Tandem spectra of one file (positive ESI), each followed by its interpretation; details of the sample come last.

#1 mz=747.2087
85.0289  2
95.0496  3
110.0603  5 C6H8NO+
122.0601  3
123.0443  4
138.0550  4 C7H8NO2+
166.0499  91 C8H8NO3+
167.0533  9
194.0448  100 C9H8NO4+
195.0483  11
212.0553  35 C9H10NO5+
213.0586  3
447.3461  1
Best ion formula, uncertain: C30H39N2O20+. Estimated probability 0.88. tR 125 s.
Candidates for C15H19NO10 [2M+H]+, with the chance of each: DIMBOA + O-Hex, COc1ccc2c(c1)OC(OC1OC(CO)C(O)C(O)C1O)C(=O)N2O, p=0.30; something else, p=0.70

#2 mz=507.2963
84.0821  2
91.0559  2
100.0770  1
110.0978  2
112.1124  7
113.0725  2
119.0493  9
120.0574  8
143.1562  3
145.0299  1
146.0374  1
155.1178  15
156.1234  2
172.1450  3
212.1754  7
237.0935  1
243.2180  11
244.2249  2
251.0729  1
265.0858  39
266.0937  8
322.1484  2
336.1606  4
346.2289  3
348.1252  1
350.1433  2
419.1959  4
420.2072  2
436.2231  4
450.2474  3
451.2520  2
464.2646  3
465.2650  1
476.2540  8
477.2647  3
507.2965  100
Mass differences fit CH5N to 476.2540. Fragments with one fitting formula: 172.1450 C8H18N3O+, 112.1124 C7H14N+. Formula candidates: C29H39N4O4+ (score 0.12, explains 83%). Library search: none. tR 125 s.

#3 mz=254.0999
84.0822  2
86.0615  3
87.0446  52 C4H7O2+
88.0488  2
97.0300  1
112.1137  2
119.0507  2
120.0587  1
146.0375  1
155.1179  3
166.0500  6 C8H8NO3+
167.0554  2
172.0968  100 C8H14NO3+
173.1003  11
194.0449  4
194.0787  5 C8H13NNaO3+
195.0510  1
210.1054  2
254.0998  13 C10H17NNaO5+ precursor
[M+Na]+ of C10H17NO5; best candidate, uncertain: 2-[acetyl(2-acetyloxyethyl)amino]ethyl acetate, CC(=O)OCCN(CCOC(C)=O)C(C)=O. Estimated probability 0.63. tR 126 s.
Candidates for C10H17NO5 [M+Na]+, with the chance of each: 2-[acetyl(2-acetyloxyethyl)amino]ethyl acetate, CC(=O)OCCN(CCOC(C)=O)C(C)=O, p=0.63; something else, p=0.37

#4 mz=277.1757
84.9603  13
86.0607  3
87.0446  53 C4H7O2+
88.0481  2
102.9707  3
112.0759  1
120.9812  2
130.0865  2
149.0234  1
172.0968  100 C8H14NO3+
173.1003  10
232.1181  2
Best ion formula, uncertain: C12H25N2O5+. Estimated probability 0.90. tR 126 s.

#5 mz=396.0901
85.0301  1
96.0194  2
111.0063  1
141.0531  1
146.1010  1
161.0467  4
168.8331  1
169.0494  4 C8H9O4+
177.0571  4
185.0420  100 C6H10NaO5+
186.0485  11
187.0262  2
203.0525  20 C6H12NaO6+
216.0293  1
224.0579  1
231.0474  43 C7H12NaO7+
232.0520  2
285.2577  1
379.0876  7
396.0916  13 C15H19NNaO10+ precursor
[M+Na]+ of C15H19NO10; probably DIMBOA + O-Hex, COc1ccc2c(c1)OC(OC1OC(CO)C(O)C(O)C1O)C(=O)N2O or a near isomer. Estimated probability 0.85. tR 127 s.
Candidates for C15H19NO10 [M+Na]+, with the chance of each: DIMBOA + O-Hex, COc1ccc2c(c1)OC(OC1OC(CO)C(O)C(O)C1O)C(=O)N2O, p=0.85; something else, p=0.15

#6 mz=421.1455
85.0289  2
97.0286  1
110.0363  1
123.0439  2
125.0600  2
136.0393  1
137.0472  6
153.0419  1
153.0544  7 C8H9O3+
164.0337  2
165.0414  1
166.0134  1
168.0652  2
177.0545  2
179.0575  2
180.0291  1
181.0369  15 C8H7NO4+•
182.0401  1
196.0604  70 C9H10NO4+
197.0639  8
224.0553  100 C10H10NO5+
225.0591  13
242.0657  17 C10H12NO6+
243.0696  2
[M+NH4]+ of C16H21NO11; probably COc1ccc2c(c1OC)OC(OC1OC(CO)C(O)C(O)C1O)C(=O)N2O or a near isomer. Estimated probability 0.72. tR 128 s.
Candidates for C16H21NO11 [M+NH4]+, with the chance of each: COc1ccc2c(c1OC)OC(OC1OC(CO)C(O)C(O)C1O)C(=O)N2O, p=0.72; something else, p=0.28

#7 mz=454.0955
84.9607  3
142.8727  3
145.0293  9 C9H5O2+
147.0453  4 C9H7O2+
166.0514  3
169.0496  25 C8H9O4+
177.0572  31 C13H7N+•
191.0583  20 C10H9NO3+•
213.0370  100 C7H10NaO6+
214.0425  7
231.0515  19 C10H10NNaO4+•
246.0404  5 C12H8NO5+
259.0421  23 C8H12NaO8+
260.0486  4
329.3497  3
414.9063  4
437.0989  4
440.8517  4
454.0972  26 C17H21NNaO12+ precursor
C17H21NNaO12+; most likely C17H21NO12 as [M+Na]+. No structure assigned. This ion alone may not settle the call. Estimated probability 0.90. tR 128 s.

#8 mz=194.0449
95.0370  5
95.0495  22 C6H7O+
96.0528  2
106.0290  1
107.0369  3
110.0603  55 C6H8NO+
111.0636  4
117.0338  2
120.0445  2
122.0602  8 C7H8NO+
123.0442  7 C7H7O2+
134.0237  2
135.0314  1
135.0440  2
138.0549  8 C7H8NO2+
141.0546  1
145.0283  11
149.0472  16 C8H7NO2+•
150.0186  2
150.0550  7 C8H8NO2+
151.0263  8
165.0419  3
166.0498  100 C8H8NO3+
167.0533  11
177.0546  16
178.0491  9
194.0447  89 C9H8NO4+ precursor
The ion is C9H8NO4+. Estimated probability 1.00. tR 129 s.
Candidates, with the chance of each: DIMBOA, COc1ccc2c(c1)OC(O)C(=O)N2O as [M+H-H2O]+, p=0.30; COc1ccc2c(c1)N(O)C(=O)C2=O as [M+H]+, p=0.05; something else, p=0.65

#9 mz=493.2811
84.0813  4 C5H10N+
91.0546  2 C7H7+
98.0968  10 C6H12N+
100.0761  6 C5H10NO+
112.1124  6 C7H14N+
113.0711  2 C5H9N2O+
119.0493  10 C8H7O+
120.0575  7 C8H8O+•
129.1386  4 C7H17N2+
145.0282  1
155.1178  23 C8H15N2O+
156.1217  2
169.1336  2 C9H17N2O+
171.1498  1
212.1756  4 C11H22N3O+
214.1913  5 C11H24N3O+
229.2021  12 C11H25N4O+
230.2059  2
247.0750  1
251.0700  15 C16H11O3+
252.0735  3
253.0857  3 C16H13O3+
265.0856  38 C17H13O3+
266.0891  9
269.0804  3
322.1431  5 C18H18N4O2+•
348.1598  2 C22H22NO3+
366.1665  1
419.1951  3
450.2384  6 C26H32N3O4+
451.2401  2
464.2542  8 C27H34N3O4+
465.2572  4
476.2534  4
477.2585  2
493.2806  100 C28H37N4O4+ precursor
[M+H]+ of C28H36N4O4; a weak lead is O=C1C2c3cc(ccc3OC2c2ccc(O)cc2)C2CC(O)=NCCCN1CCCCNCCCN2 or something close to it. Estimated probability 0.52. tR 130 s.
Candidates for C28H36N4O4 [M+H]+, with the chance of each: O=C1C2c3cc(ccc3OC2c2ccc(O)cc2)C2CC(O)=NCCCN1CCCCNCCCN2, p=0.35; O=C1CC2NCCCNCCCCN(CCCN1)C(=O)C=Cc1ccc(O)c(c1)Oc1ccc2cc1, p=0.12; O=C1CC2NCCCNCCCCN(CCCN1)C(=O)C1c3c(cccc32)OC1c1ccc(O)cc1, p=0.11; O=C1CC2NCCCCNCCCN(CCCN1)C(=O)C1c3cc2ccc3OC1c1ccc(O)cc1, p=0.06; something else, p=0.36

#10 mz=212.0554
95.0495  19 C6H7O+
96.0528  1
107.0368  2
110.0603  32 C6H8NO+
111.0636  2
122.0601  12 C7H8NO+
123.0442  13 C7H7O2+
124.0473  1
138.0549  14 C7H8NO2+
139.0581  1
141.0545  2
149.0471  5
151.0263  7
165.0420  2
166.0497  100 C8H8NO3+
167.0532  11
194.0446  72 C9H8NO4+
195.0481  9
Likely DIMBOA, COc1ccc2c(c1)OC(O)C(=O)N2O (C9H9NO5, [M+H]+). Estimated probability 0.80. tR 130 s.
Candidates for C9H9NO5 [M+H]+, with the chance of each: DIMBOA, COc1ccc2c(c1)OC(O)C(=O)N2O, p=0.80; something else, p=0.20

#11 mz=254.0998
84.0812  2
86.0607  2
87.0446  54 C4H7O2+
88.0478  3
91.0547  1
95.0495  1
112.1124  3
118.9716  1
119.0494  4
120.0574  3
122.0601  1
123.0438  1
146.0362  1
155.1179  5
166.0498  6 C8H8NO3+
167.0532  1
172.0967  100 C8H14NO3+
173.1003  10
186.1124  5 C9H16NO3+
189.0368  2
194.0448  4
194.0789  5 C8H13NNaO3+
195.0484  1
195.0988  4 C9H16NaO3+
210.1018  1
212.1761  2
217.0316  3
222.0241  3
231.0287  7
240.0180  1
243.2175  3
254.0995  13 C10H17NNaO5+ precursor
[M+Na]+ of C10H17NO5; best candidate, uncertain: 2-[acetyl(2-acetyloxyethyl)amino]ethyl acetate, CC(=O)OCCN(CCOC(C)=O)C(C)=O. Estimated probability 0.62. tR 131 s.
Candidates for C10H17NO5 [M+Na]+, with the chance of each: 2-[acetyl(2-acetyloxyethyl)amino]ethyl acetate, CC(=O)OCCN(CCOC(C)=O)C(C)=O, p=0.62; something else, p=0.38

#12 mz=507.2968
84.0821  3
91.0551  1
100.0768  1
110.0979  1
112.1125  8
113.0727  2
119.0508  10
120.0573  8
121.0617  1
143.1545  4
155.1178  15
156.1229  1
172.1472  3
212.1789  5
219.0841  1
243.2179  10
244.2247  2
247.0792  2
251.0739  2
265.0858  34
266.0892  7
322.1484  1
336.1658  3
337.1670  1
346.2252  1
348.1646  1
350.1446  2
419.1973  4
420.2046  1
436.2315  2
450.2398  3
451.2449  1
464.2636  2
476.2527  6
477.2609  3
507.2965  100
Fragments with one fitting formula: 143.1545 C8H19N2+, 112.1125 C7H14N+. Formula: undetermined. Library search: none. tR 131 s.

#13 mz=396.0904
81.0347  3
109.0294  6 C6H5O2+
138.0565  4
145.0300  14
166.0510  5 C8H8NO3+
177.0546  44 C10H9O3+
185.0419  100 C6H10NaO5+
186.0471  4
203.0561  16 C8H11O6+
207.8386  3
224.0582  15
231.0512  48 C9H11O7+
240.0215  16
258.0307  16
[M+Na]+ of C15H19NO10; a weak lead is DIMBOA + O-Hex, COc1ccc2c(c1)OC(OC1OC(CO)C(O)C(O)C1O)C(=O)N2O or something close to it. This scan alone may not settle the call. Estimated probability 0.67. tR 133 s.
Candidates for C15H19NO10 [M+Na]+, with the chance of each: DIMBOA + O-Hex, COc1ccc2c(c1)OC(OC1OC(CO)C(O)C(O)C1O)C(=O)N2O, p=0.67; something else, p=0.33

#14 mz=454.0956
161.0231  1
169.0495  4 C8H9O4+
172.0987  2
191.0578  3
213.0369  15 C7H10NaO6+
214.0446  1
231.0511  4
239.0888  100 C10H16NaO5+
240.0966  5
246.0401  1
259.0422  5 C8H12NaO8+
454.0954  5 C17H21NNaO12+ precursor
C17H21NNaO12+; most likely C17H21NO12 as [M+Na]+. No structure assigned. This ion alone may not settle the call. Estimated probability 0.89. tR 134 s.

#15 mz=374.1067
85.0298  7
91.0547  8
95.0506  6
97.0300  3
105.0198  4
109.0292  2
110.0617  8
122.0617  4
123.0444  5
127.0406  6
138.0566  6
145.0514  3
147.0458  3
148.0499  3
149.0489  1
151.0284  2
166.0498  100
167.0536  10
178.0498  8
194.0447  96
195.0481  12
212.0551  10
Mass differences fit C6H10O5 to 212.0551, C6H12O6 to 194.0447. Fragments with one fitting formula: 123.0444 C7H7O2+, 91.0547 C7H7+. Formula: undetermined. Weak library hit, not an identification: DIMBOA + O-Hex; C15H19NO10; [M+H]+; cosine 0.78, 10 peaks. tR 134 s.

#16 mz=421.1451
85.0297  2
97.0295  1
137.0472  7
152.0723  2
153.0566  6
164.0354  1
165.0433  1
166.0155  1
166.0520  1
168.0672  1
179.0600  1
181.0369  13 C8H7NO4+•
194.0470  3
195.0511  2
196.0606  65 C9H10NO4+
197.0642  8
224.0348  6
224.0553  100 C10H10NO5+
225.0594  15
226.0613  1
242.0655  17 C10H12NO6+
243.0720  1
[M+NH4]+ of C16H21NO11; probably COc1ccc2c(c1OC)OC(OC1OC(CO)C(O)C(O)C1O)C(=O)N2O or a near isomer. Estimated probability 0.72. tR 134 s.
Candidates for C16H21NO11 [M+NH4]+, with the chance of each: COc1ccc2c(c1OC)OC(OC1OC(CO)C(O)C(O)C1O)C(=O)N2O, p=0.72; something else, p=0.28

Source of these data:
Organism or sample type: Zea mays
MS platform: Q-Exactive
Method: Q-Exactive LC-MS/MS
Health: infected
Title: 3D-Maize I
Accession: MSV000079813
